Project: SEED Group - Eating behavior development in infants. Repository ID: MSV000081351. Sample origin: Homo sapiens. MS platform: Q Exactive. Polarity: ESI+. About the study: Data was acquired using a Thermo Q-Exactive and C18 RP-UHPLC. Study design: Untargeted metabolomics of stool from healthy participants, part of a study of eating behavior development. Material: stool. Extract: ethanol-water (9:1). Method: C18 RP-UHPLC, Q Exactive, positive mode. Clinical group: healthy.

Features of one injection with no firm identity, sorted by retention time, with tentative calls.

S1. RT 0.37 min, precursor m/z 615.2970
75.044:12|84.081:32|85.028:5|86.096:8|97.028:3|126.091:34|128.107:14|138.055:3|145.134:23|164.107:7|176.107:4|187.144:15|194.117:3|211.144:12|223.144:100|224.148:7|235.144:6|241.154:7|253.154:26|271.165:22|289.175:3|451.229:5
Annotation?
Best ion formula, uncertain: C26H43N6O11+. This ion alone may not settle the call. (p = 0.54).
Peak formulas, by exact mass: 75.044 C3H7O2+; 84.081 C5H10N+; 85.028 C4H5O2+; 86.096 C5H12N+; 126.091 C7H12NO+; 128.107 C7H14NO+; 145.134 C7H17N2O+; 164.107 C10H14NO+; 187.144 C9H19N2O2+; 211.144 C11H19N2O2+; 223.144 C12H19N2O2+; 235.144 C13H19N2O2+; 241.154 C12H21N2O3+; 253.154 C13H21N2O3+; 271.165 C13H23N2O4+

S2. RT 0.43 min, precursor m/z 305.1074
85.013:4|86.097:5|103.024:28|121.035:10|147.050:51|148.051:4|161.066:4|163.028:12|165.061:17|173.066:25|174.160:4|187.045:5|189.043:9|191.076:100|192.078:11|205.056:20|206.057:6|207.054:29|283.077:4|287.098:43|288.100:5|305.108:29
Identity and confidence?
Neutral losses: H2O to 287.098, C5H8O4 to 173.066. Small ions: 86.097 C5H12N+.

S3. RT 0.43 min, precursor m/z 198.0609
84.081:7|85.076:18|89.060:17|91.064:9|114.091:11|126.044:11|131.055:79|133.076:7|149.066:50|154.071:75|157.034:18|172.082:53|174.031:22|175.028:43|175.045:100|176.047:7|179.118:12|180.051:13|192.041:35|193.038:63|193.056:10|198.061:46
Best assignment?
Neutral losses: H2O to 180.051, CO2 to 154.071.

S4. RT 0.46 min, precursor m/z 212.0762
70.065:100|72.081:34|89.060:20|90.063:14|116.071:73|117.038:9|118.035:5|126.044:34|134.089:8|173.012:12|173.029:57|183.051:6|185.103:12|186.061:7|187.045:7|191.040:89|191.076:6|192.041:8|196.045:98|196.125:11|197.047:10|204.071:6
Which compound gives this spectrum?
Best ion formula, uncertain: C6H14NO7+. (p = 0.70).
Peak formulas, by exact mass: 70.065 C4H8N+; 72.081 C4H10N+; 89.060 C4H9O2+; 116.071 C5H10NO2+ (CH4O5 lost); 186.061 C4H12NO7+ (C2H2 lost); 196.045 C5H10NO7+ (CH4 lost)

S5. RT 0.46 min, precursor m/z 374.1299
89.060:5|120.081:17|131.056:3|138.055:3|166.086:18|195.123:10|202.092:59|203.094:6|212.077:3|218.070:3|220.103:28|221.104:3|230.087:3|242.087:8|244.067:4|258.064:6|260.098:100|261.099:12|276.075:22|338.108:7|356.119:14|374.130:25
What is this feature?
Neutral losses: H2O to 356.119. Small ions: 120.081 C8H10N+, 89.060 C4H9O2+.

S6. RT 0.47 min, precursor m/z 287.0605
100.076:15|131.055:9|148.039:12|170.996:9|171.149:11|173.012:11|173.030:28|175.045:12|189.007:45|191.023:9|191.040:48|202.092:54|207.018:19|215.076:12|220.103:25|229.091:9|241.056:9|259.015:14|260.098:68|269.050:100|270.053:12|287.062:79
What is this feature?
Neutral losses: H2O to 269.050.

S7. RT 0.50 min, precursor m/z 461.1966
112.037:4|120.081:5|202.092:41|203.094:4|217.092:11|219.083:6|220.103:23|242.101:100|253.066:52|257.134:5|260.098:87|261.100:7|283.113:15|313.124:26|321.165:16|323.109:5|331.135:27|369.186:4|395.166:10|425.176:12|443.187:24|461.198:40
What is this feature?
Neutral losses: H2O to 443.187, 2 H2O to 425.176.

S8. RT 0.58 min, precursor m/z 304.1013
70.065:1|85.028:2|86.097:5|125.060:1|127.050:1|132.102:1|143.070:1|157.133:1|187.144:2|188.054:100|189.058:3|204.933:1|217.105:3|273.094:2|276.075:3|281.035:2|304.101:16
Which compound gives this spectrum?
Ion C11H15N5NaO4+, likely [M+Na]+ of C11H15N5O4; structure open. Class: Purine nucleosides. (p = 0.87).
Peak formulas, by exact mass: 86.097 C5H12N+; 188.054 C6H7N5NaO+; 304.101 precursor

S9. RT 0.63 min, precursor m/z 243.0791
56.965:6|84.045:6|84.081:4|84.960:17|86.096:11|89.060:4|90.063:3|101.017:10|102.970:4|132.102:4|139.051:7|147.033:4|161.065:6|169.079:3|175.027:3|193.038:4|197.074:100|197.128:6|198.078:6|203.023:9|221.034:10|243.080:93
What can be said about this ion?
Best ion formula, uncertain: C10H15N2O3S+. (p = 0.68).
Ranked candidates for C10H14N2O3S [M+H]+: 0.25 alpha-Dehydrobiotin, O=C(O)C=CCCC1SCC2NC(=O)NC21; 0.75 none of these
Peak formulas, by exact mass: 84.045 C4H6NO+; 86.096 C5H12N+; 89.060 C4H9O2+; 101.017 C3H5N2S+; 197.074 C9H13N2OS+ (CH2O2 lost); 243.080 precursor

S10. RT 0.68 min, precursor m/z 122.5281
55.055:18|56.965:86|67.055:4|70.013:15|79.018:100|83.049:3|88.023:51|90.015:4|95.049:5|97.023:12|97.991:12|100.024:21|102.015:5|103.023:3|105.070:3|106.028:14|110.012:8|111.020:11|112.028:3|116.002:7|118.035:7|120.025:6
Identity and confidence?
Unknown.

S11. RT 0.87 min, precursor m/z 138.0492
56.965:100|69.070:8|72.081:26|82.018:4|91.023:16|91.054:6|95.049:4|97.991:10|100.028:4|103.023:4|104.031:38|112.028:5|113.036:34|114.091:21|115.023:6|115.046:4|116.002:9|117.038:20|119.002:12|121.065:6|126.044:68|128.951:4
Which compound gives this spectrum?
Small ions: 91.054 C7H7+.

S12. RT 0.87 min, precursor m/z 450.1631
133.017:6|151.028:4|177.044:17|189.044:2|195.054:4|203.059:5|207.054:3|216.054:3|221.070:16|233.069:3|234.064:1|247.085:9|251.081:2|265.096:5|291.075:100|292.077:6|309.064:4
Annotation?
Reads as metal adduct ion. (p = 0.57)

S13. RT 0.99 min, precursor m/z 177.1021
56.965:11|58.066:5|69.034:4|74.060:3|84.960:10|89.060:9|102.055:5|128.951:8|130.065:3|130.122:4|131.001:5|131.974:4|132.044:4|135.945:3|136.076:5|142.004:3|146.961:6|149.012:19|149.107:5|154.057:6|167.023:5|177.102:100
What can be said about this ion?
Best ion formula, uncertain: C10H13N2O+.

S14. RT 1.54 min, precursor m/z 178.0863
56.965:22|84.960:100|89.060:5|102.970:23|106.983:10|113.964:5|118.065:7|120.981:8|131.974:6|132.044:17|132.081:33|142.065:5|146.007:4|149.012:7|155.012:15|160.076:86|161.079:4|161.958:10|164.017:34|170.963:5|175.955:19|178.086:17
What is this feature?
Ion C10H12NO2+, likely [M+H]+ of C10H11NO2; structure open. Much of the strong signal is not assigned to this ion.

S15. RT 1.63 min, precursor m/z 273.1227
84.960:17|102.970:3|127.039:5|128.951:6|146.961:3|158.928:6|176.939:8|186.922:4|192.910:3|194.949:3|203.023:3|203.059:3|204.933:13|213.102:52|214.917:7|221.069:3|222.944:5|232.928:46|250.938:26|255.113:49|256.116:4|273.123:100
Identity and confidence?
Ion C15H17N2O3+, likely [M+H]+ of C15H16N2O3; structure open.
